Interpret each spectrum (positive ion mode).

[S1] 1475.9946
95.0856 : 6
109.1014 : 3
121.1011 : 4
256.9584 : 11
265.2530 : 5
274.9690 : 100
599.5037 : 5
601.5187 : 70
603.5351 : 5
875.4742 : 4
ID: Best ion formula, uncertain: C81H146NaO17P2+. Class: Glycerophospholipids. tR 65.1 min.
Peak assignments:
- 95.0856 C7H11+
- 256.9584 C3H8NaO8P2+
- 265.2530 C18H33O+
- 274.9690 C3H10NaO9P2+

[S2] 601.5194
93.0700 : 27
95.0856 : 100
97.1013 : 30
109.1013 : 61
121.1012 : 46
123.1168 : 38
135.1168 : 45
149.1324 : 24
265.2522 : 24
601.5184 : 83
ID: Ion C39H69O4+, likely [M+H-H2O]+ of C39H70O5; structure open. tR 65.4 min.
Peak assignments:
- 93.0700 C7H9+
- 95.0856 C7H11+
- 97.1013 C7H13+
- 109.1013 C8H13+
- 121.1012 C9H13+
- 123.1168 C9H15+
- 135.1168 C10H15+
- 149.1324 C11H17+
- 265.2522 C18H33O+
- 601.5184 precursor

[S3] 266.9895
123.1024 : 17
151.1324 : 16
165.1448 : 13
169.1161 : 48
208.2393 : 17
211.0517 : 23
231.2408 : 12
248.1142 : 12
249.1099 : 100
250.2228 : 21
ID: Likely inorganic or metal-containing ion. This scan alone may not settle the call. tR 65.4 min.

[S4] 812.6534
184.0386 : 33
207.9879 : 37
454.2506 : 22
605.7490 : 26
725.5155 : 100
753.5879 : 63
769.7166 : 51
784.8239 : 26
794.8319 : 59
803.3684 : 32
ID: Best ion formula, uncertain: C47H91NO7P+. This scan alone may not settle the call. tR 65.5 min.

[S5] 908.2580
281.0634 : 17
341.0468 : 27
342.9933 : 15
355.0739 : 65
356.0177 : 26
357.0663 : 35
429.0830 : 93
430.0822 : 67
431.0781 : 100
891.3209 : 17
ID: Likely siloxane background ion. This scan alone may not settle the call. tR 65.6 min.

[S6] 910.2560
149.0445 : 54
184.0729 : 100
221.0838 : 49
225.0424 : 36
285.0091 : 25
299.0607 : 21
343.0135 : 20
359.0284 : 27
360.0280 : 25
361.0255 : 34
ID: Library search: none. No confident formula. Small ions: 149.0445 C5H9O5+. tR 65.7 min.

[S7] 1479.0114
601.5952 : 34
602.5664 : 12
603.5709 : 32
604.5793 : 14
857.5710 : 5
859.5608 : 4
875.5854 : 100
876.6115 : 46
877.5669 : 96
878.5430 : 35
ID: Best ion formula, uncertain: C81H148NaO17P2+. The selected precursor is its M+1 isotope peak. tR 65.8 min.

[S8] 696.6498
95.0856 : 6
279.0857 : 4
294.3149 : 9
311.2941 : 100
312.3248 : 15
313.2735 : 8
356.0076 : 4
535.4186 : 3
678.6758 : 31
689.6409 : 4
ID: Best ion formula, uncertain: C43H86NO5+. This scan alone may not settle the call. tR 65.8 min.
Peak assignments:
- 95.0856 C7H11+
- 294.3149 C20H40N+
- 311.2941 C20H39O2+
- 312.3248 C20H42NO+
- 313.2735 C19H37O3+

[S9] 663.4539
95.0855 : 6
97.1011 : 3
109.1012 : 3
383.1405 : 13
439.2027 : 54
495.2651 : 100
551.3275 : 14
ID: Likely Tris(2,4-di-tert-butylphenyl)phosphate, CC(C)(C)c1ccc(OP(=O)(Oc2ccc(C(C)(C)C)cc2C(C)(C)C)Oc2ccc(C(C)(C)C)cc2C(C)(C)C)c(C(C)(C)C)c1 or a close isomer (C42H63O4P, [M+H]+). Class: Organic phosphoric acids and derivatives. tR 65.9 min.
Chance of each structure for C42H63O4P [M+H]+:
- 0.43 Tris(2,4-di-tert-butylphenyl)phosphate, CC(C)(C)c1ccc(OP(=O)(Oc2ccc(C(C)(C)C)cc2C(C)(C)C)Oc2ccc(C(C)(C)C)cc2C(C)(C)C)c(C(C)(C)C)c1
- 0.03 tris(3,5-ditert-butylphenyl) phosphate, CC(C)(C)c1cc(OP(=O)(Oc2cc(C(C)(C)C)cc(C(C)(C)C)c2)Oc2cc(C(C)(C)C)cc(C(C)(C)C)c2)cc(C(C)(C)C)c1
- 0.54 none of these
Peak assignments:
- 95.0855 C7H11+
- 383.1405 C22H24O4P+
- 439.2027 C26H32O4P+
- 495.2651 C30H40O4P+
- 551.3275 C34H48O4P+

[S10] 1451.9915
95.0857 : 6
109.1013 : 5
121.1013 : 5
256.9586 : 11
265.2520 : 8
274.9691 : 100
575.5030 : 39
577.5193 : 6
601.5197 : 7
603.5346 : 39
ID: Ion C79H146NaO17P2+, likely [M+Na]+ of C79H146O17P2; structure open. Class: Glycerophospholipids. tR 65.9 min.
Peak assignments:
- 95.0857 C7H11+
- 109.1013 C8H13+
- 121.1013 C9H13+
- 256.9586 C3H8NaO8P2+
- 265.2520 C18H33O+
- 274.9691 C3H10NaO9P2+

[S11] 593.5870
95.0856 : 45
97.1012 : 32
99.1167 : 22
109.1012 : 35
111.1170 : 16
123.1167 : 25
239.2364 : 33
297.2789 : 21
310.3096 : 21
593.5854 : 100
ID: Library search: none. Formula candidates: C39H77O3+, score 0.78. If right, neutral C39H76O3, [M+H]+. If C39H77O3+: peaks explained: 297.2789 C19H37O2+, 239.2364 C16H31O+, 123.1167 C9H15+, 111.1170 C8H15+, 109.1012 C8H13+, 99.1167 C7H15+, 97.1012 C7H13+, 95.0856 C7H11+. tR 65.9 min.

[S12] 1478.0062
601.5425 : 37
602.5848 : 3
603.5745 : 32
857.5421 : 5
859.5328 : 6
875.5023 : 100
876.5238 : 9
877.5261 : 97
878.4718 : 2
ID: Best ion formula, uncertain: C81H148NaO17P2+. This scan alone may not settle the call. Much of the strong signal is not assigned to this ion. tR 66.2 min.

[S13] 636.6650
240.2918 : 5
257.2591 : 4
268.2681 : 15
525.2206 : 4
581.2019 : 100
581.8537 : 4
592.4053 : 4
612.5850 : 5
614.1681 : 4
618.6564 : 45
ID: Best ion formula, uncertain: C42H86NO2+. tR 66.3 min.

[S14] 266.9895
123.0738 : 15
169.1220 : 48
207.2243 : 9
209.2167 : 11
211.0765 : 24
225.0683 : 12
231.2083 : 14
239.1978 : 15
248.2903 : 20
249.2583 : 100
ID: Likely inorganic or metal-containing ion. This scan alone may not settle the call. tR 66.4 min.

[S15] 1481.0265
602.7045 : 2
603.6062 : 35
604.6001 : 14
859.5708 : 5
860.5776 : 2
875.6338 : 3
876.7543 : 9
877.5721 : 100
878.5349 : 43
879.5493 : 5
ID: Best ion formula, uncertain: C81H150NaO17P2+. The selected precursor is its M+1 isotope peak. tR 66.6 min.

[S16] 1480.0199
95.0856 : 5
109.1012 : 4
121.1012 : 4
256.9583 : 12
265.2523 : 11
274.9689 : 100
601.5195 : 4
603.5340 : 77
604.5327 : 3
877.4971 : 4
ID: Ion C81H150NaO17P2+, likely [M+Na]+ of C81H150O17P2; structure open. Class: Glycerophospholipids. tR 66.9 min.
Peak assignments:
- 95.0856 C7H11+
- 256.9583 C3H8NaO8P2+
- 265.2523 C18H33O+
- 274.9689 C3H10NaO9P2+

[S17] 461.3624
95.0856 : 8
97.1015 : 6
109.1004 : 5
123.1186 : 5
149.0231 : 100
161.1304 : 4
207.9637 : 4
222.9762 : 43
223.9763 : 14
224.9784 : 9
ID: Best ion formula, uncertain: C29H49O4+. This scan alone may not settle the call. tR 66.9 min.
Chance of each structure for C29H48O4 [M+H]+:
- 0.11 1-O-decyl 2-O-undecyl benzene-1,2-dicarboxylate, CCCCCCCCCCCOC(=O)c1ccccc1C(=O)OCCCCCCCCCC
- 0.89 none of these
Peak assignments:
- 95.0856 C7H11+
- 97.1015 C7H13+
- 109.1004 C8H13+
- 149.0231 C8H5O3+

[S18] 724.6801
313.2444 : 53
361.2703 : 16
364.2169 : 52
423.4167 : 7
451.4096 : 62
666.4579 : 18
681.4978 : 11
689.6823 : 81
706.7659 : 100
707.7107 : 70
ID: Best ion formula, uncertain: C45H90NO5+. Much of the strong signal is not assigned to this ion. tR 67.3 min.

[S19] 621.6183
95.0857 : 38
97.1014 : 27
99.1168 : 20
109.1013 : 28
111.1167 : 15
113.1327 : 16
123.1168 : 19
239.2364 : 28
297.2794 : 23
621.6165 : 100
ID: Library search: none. Formula candidates: C41H81O3+, score 0.83. If right, neutral C41H80O3, [M+H]+. If C41H81O3+: peaks explained: 297.2794 C19H37O2+, 239.2364 C16H31O+, 123.1168 C9H15+, 113.1327 C8H17+, 111.1167 C8H15+, 109.1013 C8H13+, 99.1168 C7H15+, 97.1014 C7H13+, 95.0857 C7H11+. tR 67.4 min.

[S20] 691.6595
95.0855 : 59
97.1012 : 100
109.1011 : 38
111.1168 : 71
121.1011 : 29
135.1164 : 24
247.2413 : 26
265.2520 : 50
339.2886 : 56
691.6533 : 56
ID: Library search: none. Formula candidates: C45H87O4+, score 0.88. If right, neutral C45H86O4, [M+H]+. If C45H87O4+: fragment formulas: 339.2886 C21H39O3+, 265.2520 C18H33O+, 247.2413 C18H31+, 135.1164 C10H15+, 121.1011 C9H13+, 111.1168 C8H15+, 109.1011 C8H13+, 97.1012 C7H13+, 95.0855 C7H11+. tR 67.4 min.

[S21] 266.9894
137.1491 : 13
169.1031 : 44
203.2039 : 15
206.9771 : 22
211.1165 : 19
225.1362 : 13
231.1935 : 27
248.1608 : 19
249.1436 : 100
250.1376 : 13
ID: Likely inorganic or metal-containing ion. This scan alone may not settle the call. tR 67.6 min.

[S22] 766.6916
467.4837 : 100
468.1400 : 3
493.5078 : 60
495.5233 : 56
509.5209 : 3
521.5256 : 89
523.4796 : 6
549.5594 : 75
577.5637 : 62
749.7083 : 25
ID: Ion formula C47H92NO6+; adduct and structure open. This scan alone may not settle the call. tR 67.8 min.

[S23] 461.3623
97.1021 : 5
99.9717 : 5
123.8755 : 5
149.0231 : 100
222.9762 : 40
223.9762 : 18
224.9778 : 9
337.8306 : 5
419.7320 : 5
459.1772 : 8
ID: Best ion formula, uncertain: C29H49O4+. This scan alone may not settle the call. tR 68.0 min.
Chance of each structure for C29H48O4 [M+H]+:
- 0.11 1-O-decyl 2-O-undecyl benzene-1,2-dicarboxylate, CCCCCCCCCCCOC(=O)c1ccccc1C(=O)OCCCCCCCCCC
- 0.89 none of these
Peak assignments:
- 97.1021 C7H13+
- 149.0231 C8H5O3+

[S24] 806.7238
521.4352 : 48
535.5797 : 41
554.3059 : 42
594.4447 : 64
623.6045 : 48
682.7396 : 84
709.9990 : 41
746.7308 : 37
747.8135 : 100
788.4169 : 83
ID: Best ion formula, uncertain: C50H96NO6+. tR 68.5 min.

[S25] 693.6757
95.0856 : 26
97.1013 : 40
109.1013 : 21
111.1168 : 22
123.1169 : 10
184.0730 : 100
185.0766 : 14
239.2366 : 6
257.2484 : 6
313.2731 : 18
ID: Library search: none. No confident formula. Small ions: 123.1169 C9H15+, 111.1168 C8H15+, 109.1013 C8H13+, 97.1013 C7H13+, 95.0856 C7H11+. tR 68.6 min.

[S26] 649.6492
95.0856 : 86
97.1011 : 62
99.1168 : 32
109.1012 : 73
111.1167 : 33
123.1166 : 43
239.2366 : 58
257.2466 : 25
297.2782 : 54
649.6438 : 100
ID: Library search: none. Formula candidates: C43H85O3+, score 0.86. If right, neutral C43H84O3, [M+H]+. If C43H85O3+: assigned ions: 297.2782 C19H37O2+, 257.2466 C16H33O2+, 239.2366 C16H31O+, 123.1166 C9H15+, 111.1167 C8H15+, 109.1012 C8H13+, 99.1168 C7H15+, 97.1011 C7H13+, 95.0856 C7H11+. tR 68.7 min.

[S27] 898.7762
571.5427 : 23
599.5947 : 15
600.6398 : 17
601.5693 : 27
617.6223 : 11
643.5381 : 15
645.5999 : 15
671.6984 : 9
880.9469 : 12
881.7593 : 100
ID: Best ion formula, uncertain: C57H102NO6+. The selected precursor is its M+2 isotope peak. tR 68.7 min.

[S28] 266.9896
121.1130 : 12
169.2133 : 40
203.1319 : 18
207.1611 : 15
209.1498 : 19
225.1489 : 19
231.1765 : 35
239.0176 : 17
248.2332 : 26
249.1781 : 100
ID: Likely inorganic or metal-containing ion. This scan alone may not settle the call. tR 68.8 min.

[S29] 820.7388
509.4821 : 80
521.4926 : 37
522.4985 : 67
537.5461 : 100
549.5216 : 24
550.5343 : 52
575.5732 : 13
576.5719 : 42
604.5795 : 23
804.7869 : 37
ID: Best ion formula, uncertain: C51H98NO6+. tR 68.9 min.
Peak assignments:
- 521.4926 C34H65O3+
- 549.5216 C36H69O3+
- 576.5719 C38H74NO2+

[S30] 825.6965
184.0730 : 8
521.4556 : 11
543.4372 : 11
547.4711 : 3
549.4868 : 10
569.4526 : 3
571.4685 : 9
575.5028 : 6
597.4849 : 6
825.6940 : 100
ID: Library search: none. No confident formula. tR 69.0 min.

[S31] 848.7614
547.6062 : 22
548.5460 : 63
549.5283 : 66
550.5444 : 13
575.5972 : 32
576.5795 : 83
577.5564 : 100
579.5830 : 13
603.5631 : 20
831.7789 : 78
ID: Best ion formula, uncertain: C53H100NO6+. The selected precursor is its M+2 isotope peak. tR 69.1 min.

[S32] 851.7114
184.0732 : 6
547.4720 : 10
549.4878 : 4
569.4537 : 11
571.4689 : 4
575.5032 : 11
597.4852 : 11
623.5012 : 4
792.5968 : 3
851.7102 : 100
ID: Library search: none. No confident formula. tR 69.1 min.

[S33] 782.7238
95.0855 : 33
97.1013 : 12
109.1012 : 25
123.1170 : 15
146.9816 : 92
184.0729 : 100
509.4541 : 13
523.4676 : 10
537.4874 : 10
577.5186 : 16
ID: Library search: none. No confident formula. Small ions: 123.1170 C9H15+, 109.1012 C8H13+, 97.1013 C7H13+, 95.0855 C7H11+. tR 69.1 min.

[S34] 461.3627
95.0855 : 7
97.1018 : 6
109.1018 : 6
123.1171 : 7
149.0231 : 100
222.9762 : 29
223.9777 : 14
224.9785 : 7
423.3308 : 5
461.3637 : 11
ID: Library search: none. Formula candidates: C29H49O4+, score 0.76. If C29H49O4+: main product ions: 149.0231 C8H5O3+, 123.1171 C9H15+, 109.1018 C8H13+, 97.1018 C7H13+, 95.0855 C7H11+. tR 69.2 min.

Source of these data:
Organism: Homo sapiens
Instrument: LTQ Orbitrap Velos
Sample metadata: strain: Calu-3; method: lipidomics LC-MS/MS, positive mode, C18 column, LTQ Orbitrap Velos; time: 0 h; treatment: pandemic H1N1 influenza virus (Cal04); extract: MPLEx chloroform/methanol, organic phase (lipids); material: cultured lung cells, lipid extract
Title: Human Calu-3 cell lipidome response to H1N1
